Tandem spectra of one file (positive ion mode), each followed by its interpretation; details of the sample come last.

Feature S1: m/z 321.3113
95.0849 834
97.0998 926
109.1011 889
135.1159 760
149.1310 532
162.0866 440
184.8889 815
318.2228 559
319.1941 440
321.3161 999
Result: Ion formula probably C22H41O+. Another ion of the same compound would help confirm this. Much of the strong signal is not assigned to this ion. tR 874 s.

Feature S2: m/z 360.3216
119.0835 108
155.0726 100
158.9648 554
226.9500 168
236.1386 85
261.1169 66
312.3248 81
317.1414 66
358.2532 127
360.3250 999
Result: Composition C22H43NNaO+; not identified further. Another ion of the same compound would help confirm this. tR 877 s.

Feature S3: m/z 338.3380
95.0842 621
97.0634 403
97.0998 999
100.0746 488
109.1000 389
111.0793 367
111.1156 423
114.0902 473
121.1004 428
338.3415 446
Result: Tentatively the lipid FA 22:1 amide (C22H43NO, [M+H]+). tR 878 s.
Assigned peaks: m/z 95.0842 C7H11+; m/z 97.0634 C6H9O+; m/z 97.0998 C7H13+; m/z 100.0746 C5H10NO+; m/z 109.1000 C8H13+; m/z 111.0793 C7H11O+; m/z 111.1156 C8H15+; m/z 114.0902 C6H12NO+; m/z 121.1004 C9H13+; m/z 338.3415 C22H44NO+ (precursor)

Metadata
Sample origin: Photorhabdus or Xenorhabdus
Instrument: impact
Preparation in this study: Bacterial cultures grown in two media, extracted with methanol, analysed by LC-MS/MS on a Bruker impact qTOF.
This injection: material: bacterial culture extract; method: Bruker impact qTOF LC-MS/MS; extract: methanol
Project: PhotoXeno Thai screen
